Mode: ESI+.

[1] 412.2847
109.101 (45) <C8H13+>
119.086 (42) <C9H11+>
143.086 (93) <C11H11+>
170.118 (173) <C9H16NO2+>
182.118 (704) <C10H16NO2+>
183.121 (47)
196.097 (107) <C10H14NO3+>
196.133 (71) <C11H18NO2+>
213.164 (135) <C16H21+>
214.107 (999)
215.111 (66)
217.195 (82) <C16H25+>
224.165 (69) <C13H22NO2+>
225.164 (98) <C17H21+>
231.174 (81) <C16H23O+>
384.290 (78) <C25H38NO2+ (loss of CO)>
394.274 (243) <C26H36NO2+ (loss of H2O)>
412.285 (518) <C26H38NO3+ precursor>
Annotation?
Composition C26H38NO3+; not identified further. Likely class: Prenol lipids. RT 6.2 min.

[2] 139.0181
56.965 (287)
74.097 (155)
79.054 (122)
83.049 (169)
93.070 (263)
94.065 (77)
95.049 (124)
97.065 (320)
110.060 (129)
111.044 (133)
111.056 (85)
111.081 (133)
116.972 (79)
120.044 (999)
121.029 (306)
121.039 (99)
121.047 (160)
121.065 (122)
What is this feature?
Reads as calcium adduct ion (CaC4H7N2O+). This scan alone may not settle the call. RT 6.2 min.

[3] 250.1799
67.054 (56) <C5H7+>
70.065 (745) <C4H8N+>
81.070 (111) <C6H9+>
95.086 (73) <C7H11+>
96.044 (440) <C5H6NO+>
97.101 (105) <C7H13+>
107.086 (74) <C8H11+>
125.096 (144) <C8H13O+>
168.066 (56)
173.060 (55)
181.122 (55) <C11H17O2+ (loss of C4H7N)>
191.070 (197)
205.086 (103)
208.094 (88)
209.080 (61)
210.076 (91)
233.081 (261)
250.180 (999) <C15H24NO2+ precursor>
What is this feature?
Ion C15H24NO2+, likely [M+H]+ of C15H23NO2; structure open. RT 6.2 min.
Chance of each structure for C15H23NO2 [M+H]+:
1-(2,3-dihydro-1H-pyrrol-1-yl)-2-methyldec-8-ene-1,3-dione, CC=CCCCCC(=O)C(C)C(=O)N1C=CCC1 45%
CC=CCCCCC1=C(C)C(=O)N2CCCC2O1 5%
something else 50%

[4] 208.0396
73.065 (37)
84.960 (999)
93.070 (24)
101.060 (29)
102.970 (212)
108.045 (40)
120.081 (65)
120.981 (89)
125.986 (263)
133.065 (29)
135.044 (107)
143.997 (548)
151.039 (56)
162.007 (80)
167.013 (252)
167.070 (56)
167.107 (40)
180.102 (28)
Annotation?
Reads as calcium adduct ion (CaC7H10N3O2+). This scan alone may not settle the call. RT 6.2 min.

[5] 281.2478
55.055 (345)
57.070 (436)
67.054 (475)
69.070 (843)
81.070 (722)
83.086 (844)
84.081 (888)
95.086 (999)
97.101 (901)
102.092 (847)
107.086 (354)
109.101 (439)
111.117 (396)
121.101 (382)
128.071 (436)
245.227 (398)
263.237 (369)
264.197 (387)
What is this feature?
Precursor loses H2O to 263.237, 2 H2O to 245.227. Small ions: 121.101 C9H13+, 111.117 C8H15+, 109.101 C8H13+, 107.086 C8H11+, 97.101 C7H13+, 95.086 C7H11+, 83.086 C6H11+, 81.070 C6H9+, 69.070 C5H9+, 67.054 C5H7+, 57.070 C4H9+, 55.055 C4H7+. No formula scored well. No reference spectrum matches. RT 6.2 min.

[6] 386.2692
95.086 (66) <C7H11+>
119.086 (44) <C9H11+>
147.117 (45) <C11H15+>
170.118 (483) <C9H16NO2+>
173.133 (309) <C13H17+>
175.148 (114) <C13H19+>
182.118 (76) <C10H16NO2+>
189.164 (64) <C14H21+>
191.180 (161) <C14H23+>
196.097 (86) <C10H14NO3+>
196.133 (262) <C11H18NO2+>
199.148 (83) <C15H19+>
214.107 (999)
215.111 (70)
358.275 (50) <C23H36NO2+ (loss of CO)>
368.258 (598) <C24H34NO2+ (loss of H2O)>
369.262 (89)
386.269 (915) <C24H36NO3+ precursor>
Which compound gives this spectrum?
Ion C24H36NO3+, likely [M+H]+ of C24H35NO3; structure open. RT 6.2 min.

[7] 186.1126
57.070 (999) <C4H9+>
67.054 (122) <C5H7+>
70.065 (87) <C4H8N+>
81.070 (382) <C6H9+>
85.028 (523) <C4H5O2+>
85.065 (134) <C5H9O+>
88.022 (143)
93.070 (91) <C7H9+ (loss of C2H7NO3)>
95.086 (72) <C7H11+ (loss of C2H5NO3)>
102.055 (886) <C4H8NO2+ (loss of C5H8O)>
102.091 (899) <C5H12NO+ (loss of C4H4O2)>
121.101 (319)
123.080 (175) <C8H11O+ (loss of CH5NO2)>
123.117 (131)
126.063 (105)
140.080 (116)
149.096 (79)
167.107 (182)
Annotation?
Ion C9H16NO3+, likely [M+H]+ of C9H15NO3; structure open. RT 6.3 min.
Chance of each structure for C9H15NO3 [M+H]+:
CC(=O)CC(=O)NC(=O)CC(C)C (in silico) 7%
2-methyl-N-(3-oxobutanoyl)butanamide, CCC(C)C(=O)NC(=O)CC(C)=O 6%
N-(3-oxobutanoyl)pentanamide, CCCCC(=O)NC(=O)CC(C)=O 4%
something else 83%

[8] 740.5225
69.070 (41) <C5H9+>
81.070 (49) <C6H9+>
306.279 (999) <C20H36NO+>
307.282 (136)
337.274 (215) <C21H37O3+>
Identity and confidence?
Ion C41H75NO8P+, likely [M+H]+ of C41H74NO8P; structure open. RT 6.3 min.
Chance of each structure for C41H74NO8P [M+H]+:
LNAPE 18:2/N-18:2, CCCCCC=CCC=CCCCCCCCC(=O)NCCOP(=O)(O)OCC(O)COC(=O)CCCCCCCC=CCC=CCCCCC 30%
something else 70%

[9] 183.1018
55.055 (37) <C4H7+>
93.070 (29) <C7H9+ (loss of C3H6O3)>
95.049 (28) <C6H7O+ (loss of C4H8O2)>
95.086 (34) <C7H11+ (loss of C3H4O3)>
97.065 (29) <C6H9O+ (loss of C4H6O2)>
111.044 (98) <C6H7O2+ (loss of C4H8O)>
113.964 (43)
119.086 (31) <C9H11+ (loss of CH2O2 + H2O)>
123.044 (124) <C7H7O2+ (loss of C3H8O)>
123.080 (40) <C8H11O+ (loss of C2H4O2)>
125.060 (130) <C7H9O2+ (loss of C3H6O)>
139.075 (159) <C8H11O2+ (loss of C2H4O)>
142.050 (54)
142.086 (32)
165.091 (102) <C10H13O2+ (loss of H2O)>
166.086 (51)
167.070 (94) <C9H11O3+ (loss of CH4)>
183.102 (999) <C10H15O3+ precursor>
What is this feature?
Ion C10H15O3+, likely [M+H]+ of C10H14O3; structure open. RT 6.3 min.

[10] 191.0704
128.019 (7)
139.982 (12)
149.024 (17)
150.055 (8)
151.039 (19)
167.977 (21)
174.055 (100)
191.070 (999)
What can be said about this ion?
Composition C11H11O3+; not identified further. This scan alone may not settle the call. RT 6.3 min.

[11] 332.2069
81.070 (300) <C6H9+>
84.045 (210)
95.086 (335) <C7H11+>
107.086 (284) <C8H11+>
109.101 (389) <C8H13+>
113.060 (333) <C6H9O2+>
135.117 (353) <C10H15+>
147.117 (229) <C11H15+>
149.060 (221) <C9H9O2+>
152.034 (484) <C7H6NO3+>
163.148 (999) <C12H19+>
170.045 (322) <C7H8NO4+>
188.055 (769) <C7H10NO5+>
268.048 (294)
287.057 (270)
291.064 (275)
304.190 (758)
314.174 (245)
Which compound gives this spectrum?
Ion formula probably C16H30NO6+. This spectrum alone may not be enough to confirm it. RT 6.3 min.

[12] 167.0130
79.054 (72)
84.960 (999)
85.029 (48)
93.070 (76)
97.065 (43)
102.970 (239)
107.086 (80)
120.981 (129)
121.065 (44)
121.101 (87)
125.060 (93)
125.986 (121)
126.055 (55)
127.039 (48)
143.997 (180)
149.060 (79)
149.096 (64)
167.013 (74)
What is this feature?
Reads as inorganic or metal-containing ion. RT 6.3 min.

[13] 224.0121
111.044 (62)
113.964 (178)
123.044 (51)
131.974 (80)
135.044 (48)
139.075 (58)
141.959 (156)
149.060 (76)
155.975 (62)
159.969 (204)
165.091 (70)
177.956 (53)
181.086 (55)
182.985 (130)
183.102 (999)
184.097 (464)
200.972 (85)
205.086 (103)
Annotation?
Reads as iron adduct ion (FeC7H10N3O2+). RT 6.3 min.

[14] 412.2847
119.086 (48) <C9H11+>
143.086 (87) <C11H11+>
170.118 (169) <C9H16NO2+>
182.118 (689) <C10H16NO2+>
196.097 (106) <C10H14NO3+>
196.133 (72) <C11H18NO2+>
201.164 (47) <C15H21+>
213.164 (132) <C16H21+>
214.107 (999)
215.111 (62)
217.195 (81) <C16H25+>
224.164 (65) <C13H22NO2+>
225.164 (97) <C17H21+>
231.174 (81) <C16H23O+>
384.290 (84) <C25H38NO2+ (loss of CO)>
394.274 (244) <C26H36NO2+ (loss of H2O)>
395.277 (47)
412.285 (523) <C26H38NO3+ precursor>
What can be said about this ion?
Composition C26H38NO3+; not identified further. Likely class: Prenol lipids. RT 6.3 min.

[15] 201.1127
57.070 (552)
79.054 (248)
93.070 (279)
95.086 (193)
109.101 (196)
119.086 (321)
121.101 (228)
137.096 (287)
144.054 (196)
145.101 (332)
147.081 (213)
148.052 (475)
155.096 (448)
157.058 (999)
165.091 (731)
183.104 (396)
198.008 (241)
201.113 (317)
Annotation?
Ion C10H17O4+, likely [M+H]+ of C10H16O4; structure open. RT 6.4 min.

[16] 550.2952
392.155 (63)
394.170 (210)
396.187 (470) <C31H24+•>
410.164 (176)
414.198 (356) <C31H26O+•>
424.143 (62)
428.176 (72)
432.206 (655) <C29H29NaO2+•>
433.212 (71)
450.216 (457) <C29H31NaO3+•>
455.223 (189) <C30H31O4+ (loss of C4H10NNa)>
468.241 (268)
486.253 (999)
487.255 (54)
504.264 (470) <C33H37NaO3+•>
509.268 (506)
527.275 (61)
550.294 (59) <C34H41NNaO4+ precursor>
Identity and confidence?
Ion formula probably C34H41NNaO4+. Another ion of the same compound would help confirm this. RT 6.4 min.

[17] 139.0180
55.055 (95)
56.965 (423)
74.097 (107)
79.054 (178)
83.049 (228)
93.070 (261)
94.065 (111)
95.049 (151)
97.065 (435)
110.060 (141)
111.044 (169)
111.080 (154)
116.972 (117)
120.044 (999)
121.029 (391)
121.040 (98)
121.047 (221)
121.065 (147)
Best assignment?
Reads as calcium adduct ion (CaC4H7N2O+). This scan alone may not settle the call. RT 6.4 min.

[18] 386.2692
95.086 (67) <C7H11+>
119.085 (57) <C9H11+>
170.118 (486) <C9H16NO2+>
173.132 (296) <C13H17+>
175.148 (104) <C13H19+>
182.118 (70) <C10H16NO2+>
189.164 (71) <C14H21+>
191.179 (174) <C14H23+>
196.097 (89) <C10H14NO3+>
196.133 (281) <C11H18NO2+>
199.148 (90) <C15H19+>
214.107 (999)
215.111 (67)
311.188 (45)
358.274 (43) <C23H36NO2+ (loss of CO)>
368.258 (573) <C24H34NO2+ (loss of H2O)>
369.262 (101)
386.269 (979) <C24H36NO3+ precursor>
What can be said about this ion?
Ion C24H36NO3+, likely [M+H]+ of C24H35NO3; structure open. RT 6.4 min.

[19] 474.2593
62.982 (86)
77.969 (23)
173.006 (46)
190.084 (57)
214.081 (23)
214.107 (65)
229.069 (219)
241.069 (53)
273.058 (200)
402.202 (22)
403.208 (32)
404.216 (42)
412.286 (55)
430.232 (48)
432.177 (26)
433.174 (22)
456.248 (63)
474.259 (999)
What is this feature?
Precursor loses H2O to 456.248. No formula scored well. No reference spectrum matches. RT 6.4 min.

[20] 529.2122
185.133 (144) <C14H17+>
214.172 (122) <C16H22+•>
270.041 (185)
274.065 (171)
288.055 (181)
341.091 (380) <C21H13N2O3+>
412.157 (999) <C29H20N2O+•>
413.159 (151)
426.135 (202) <C27H19N2NaO2+•>
430.168 (145) <C29H22N2O2+•>
440.189 (170) <C31H24N2O+•>
444.146 (206)
458.161 (572) <C28H23N2NaO3+•>
471.171 (161)
482.199 (161) <C31H27N2NaO2+•>
483.206 (228) <C31H28N2NaO2+ (loss of CH2O2)>
515.195 (127) <C31H28N2NaO4+ (loss of CH2)>
529.211 (238) <C32H30N2NaO4+ precursor>
Identity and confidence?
[M+Na]+ of C32H30N2O4; a weak lead is Asperphenamate, O=C(NC(COC(=O)C(Cc1ccccc1)NC(=O)c1ccccc1)Cc1ccccc1)c1ccccc1 or something close to it. This scan alone may not settle the call. RT 6.4 min.
Chance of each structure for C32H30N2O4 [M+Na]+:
Asperphenamate, O=C(NC(COC(=O)C(Cc1ccccc1)NC(=O)c1ccccc1)Cc1ccccc1)c1ccccc1 32%
something else 68%

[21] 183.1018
55.055 (34) <C4H7+>
93.070 (35) <C7H9+ (loss of C3H6O3)>
95.049 (29) <C6H7O+ (loss of C4H8O2)>
95.086 (30) <C7H11+ (loss of C3H4O3)>
111.044 (105) <C6H7O2+ (loss of C4H8O)>
113.964 (48)
119.086 (29) <C9H11+ (loss of CH2O2 + H2O)>
123.044 (127) <C7H7O2+ (loss of C3H8O)>
123.080 (41) <C8H11O+ (loss of C2H4O2)>
125.060 (141) <C7H9O2+ (loss of C3H6O)>
137.096 (29) <C9H13O+ (loss of CH2O2)>
139.075 (174) <C8H11O2+ (loss of C2H4O)>
142.050 (52)
142.086 (33)
165.091 (104) <C10H13O2+ (loss of H2O)>
166.086 (55)
167.070 (96) <C9H11O3+ (loss of CH4)>
183.102 (999) <C10H15O3+ precursor>
Best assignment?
Ion C10H15O3+, likely [M+H]+ of C10H14O3; structure open. RT 6.4 min.

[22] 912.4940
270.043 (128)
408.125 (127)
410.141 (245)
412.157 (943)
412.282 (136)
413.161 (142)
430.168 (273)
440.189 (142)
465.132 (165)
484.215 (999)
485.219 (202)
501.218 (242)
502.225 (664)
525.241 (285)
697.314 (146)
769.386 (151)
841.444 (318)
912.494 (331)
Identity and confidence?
No formula scored well. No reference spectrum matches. RT 6.5 min.

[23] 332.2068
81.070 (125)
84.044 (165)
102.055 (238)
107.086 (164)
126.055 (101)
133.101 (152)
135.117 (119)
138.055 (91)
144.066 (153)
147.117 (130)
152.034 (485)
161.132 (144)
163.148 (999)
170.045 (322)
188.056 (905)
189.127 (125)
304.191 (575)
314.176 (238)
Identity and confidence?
Small ions: 163.148 C12H19+, 144.066 C6H10NO3+, 135.117 C10H15+, 126.055 C6H8NO2+, 107.086 C8H11+, 102.055 C4H8NO2+, 84.044 C4H6NO+, 81.070 C6H9+. Often a marker: 84.044 (glutamate or glutamine fragment); isomers are possible. No formula scored well. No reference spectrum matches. RT 6.5 min.

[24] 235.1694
57.070 (133) <C4H9+>
123.044 (8)
179.107 (213) <C11H15O2+ (loss of C4H8)>
180.110 (12)
217.086 (5)
235.169 (999) <C15H23O2+ precursor>
What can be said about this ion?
[M+H]+ of C15H22O2, probably 3,5-Ditert-butyl-4-hydroxybenzaldehyde, CC(C)(C)c1cc(C=O)cc(C(C)(C)C)c1O. RT 6.5 min.
Chance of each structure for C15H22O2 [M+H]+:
3,5-Ditert-butyl-4-hydroxybenzaldehyde, CC(C)(C)c1cc(C=O)cc(C(C)(C)C)c1O 88%
3,5-Di-tert-butylsalicylaldehyde, CC(C)(C)c1cc(C=O)c(O)c(C(C)(C)C)c1 6%
something else 6%

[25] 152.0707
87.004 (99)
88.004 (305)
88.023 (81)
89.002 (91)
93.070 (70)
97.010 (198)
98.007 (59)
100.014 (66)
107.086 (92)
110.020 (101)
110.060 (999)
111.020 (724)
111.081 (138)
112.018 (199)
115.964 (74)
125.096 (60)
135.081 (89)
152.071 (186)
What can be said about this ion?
Ion C8H10NO2+, likely [M+H]+ of C8H9NO2; structure open. Some main peaks are unassigned, so the spectrum may be mixed. RT 6.5 min.

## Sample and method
Organism: Alternaria
Mass spectrometer: Q Exactive
Preparation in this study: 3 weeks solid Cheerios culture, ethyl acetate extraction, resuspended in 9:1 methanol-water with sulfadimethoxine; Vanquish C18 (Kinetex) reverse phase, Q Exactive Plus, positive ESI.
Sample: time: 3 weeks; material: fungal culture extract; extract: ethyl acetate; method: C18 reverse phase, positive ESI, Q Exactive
Study: Chemical and Genetic Fungal Diversity
Keywords: LCMS, ALTERNARIA
